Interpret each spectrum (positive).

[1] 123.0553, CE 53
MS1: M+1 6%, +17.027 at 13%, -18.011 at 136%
{53.039, 36} = C4H5+
{78.034, 62} = C5H4N+
{80.050, 434} = C5H6N+
{95.060, 76} = C5H7N2+
{96.044, 133} = C5H6NO+
{123.055, 999} = precursor
Assignment: Tentatively Nicotinamide, NC(=O)c1cccnc1 (C6H6N2O, [M+H]+). Likely class: Pyridines and derivatives. (p = 0.63). RT 1713 s.
Possible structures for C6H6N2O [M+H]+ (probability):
  0.63 Nicotinamide, NC(=O)c1cccnc1
  0.37 not listed

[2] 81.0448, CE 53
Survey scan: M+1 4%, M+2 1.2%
{50.223, 13}
{51.518, 16}
{53.998, 507}
{54.034, 999} = C3H4N+
{60.220, 13}
{63.330, 14}
{67.177, 16}
{81.045, 561} = precursor
Assignment: Ion C4H5N2+, likely [M+H]+ of C4H4N2; structure open. (p = 0.88). RT 1716 s.
Possible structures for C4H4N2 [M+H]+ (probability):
  0.29 Pyrimidine, c1cncnc1
  0.07 Pyridazine, c1ccnnc1
  0.07 Pyrazine, c1cnccn1
  0.57 not listed

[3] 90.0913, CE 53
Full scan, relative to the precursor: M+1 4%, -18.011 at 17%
{56.050, 21}
{57.058, 32}
{70.065, 103}
{72.081, 999} = C4H10N+
{90.091, 557} = precursor
Assignment: Likely Dimethylethanolamine, CN(C)CCO (C4H11NO, [M+H]+). (p = 0.77). RT 1716 s.
Possible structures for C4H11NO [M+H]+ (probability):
  0.77 Dimethylethanolamine, CN(C)CCO
  0.23 not listed

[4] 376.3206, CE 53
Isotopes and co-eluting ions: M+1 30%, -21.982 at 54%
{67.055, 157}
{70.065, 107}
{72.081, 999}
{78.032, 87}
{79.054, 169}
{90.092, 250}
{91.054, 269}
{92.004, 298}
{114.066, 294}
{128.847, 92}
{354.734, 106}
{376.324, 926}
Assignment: Low-mass fragments fit 114.066 C4H8N3O+, 91.054 C7H7+, 90.092 C4H12NO+, 79.054 C6H7+, 72.081 C4H10N+, 70.065 C4H8N+, 67.055 C5H7+. Often a marker: 91.054 (benzyl or tropylium); isomers are possible. RT 1714 s.

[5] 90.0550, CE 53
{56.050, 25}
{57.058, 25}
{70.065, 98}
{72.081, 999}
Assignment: The ion is C3H8NO2+. Much of the strong signal is not assigned to this ion. The spectrum may be mixed. RT 1717 s.

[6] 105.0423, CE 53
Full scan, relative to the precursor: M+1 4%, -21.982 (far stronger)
{59.069, 202}
{64.016, 999} = C2H3NNa+
{78.138, 160}
{82.134, 148}
Assignment: Best ion formula, uncertain: C4H6N2Na+. (p = 0.65). RT 1717 s.

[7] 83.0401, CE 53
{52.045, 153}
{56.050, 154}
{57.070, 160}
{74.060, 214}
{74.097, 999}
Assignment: Unassigned. The spectrum may be mixed. RT 1720 s.

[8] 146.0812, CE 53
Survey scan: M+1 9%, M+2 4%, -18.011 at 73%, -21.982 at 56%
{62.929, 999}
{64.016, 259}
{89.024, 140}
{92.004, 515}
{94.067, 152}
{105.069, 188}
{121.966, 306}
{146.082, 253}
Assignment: Best ion formula, uncertain: C6H12NO3+. This scan alone may not settle the call. Much of the strong signal is not assigned to this ion. RT 1714 s.

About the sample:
Organism: Mus musculus
Instrument: Thermo Q Exactive Orbitrap
Time: 4 h after injection
Treatment: vehicle (saline)
Material: duodenum intestinal content
Sample: sample source: Intestinal content; chromatography: HILIC; Merck SeQuant ZIC-HILIC (150 x 2.1 mm, 5 µm); treatment group: Vehicle
Dataset: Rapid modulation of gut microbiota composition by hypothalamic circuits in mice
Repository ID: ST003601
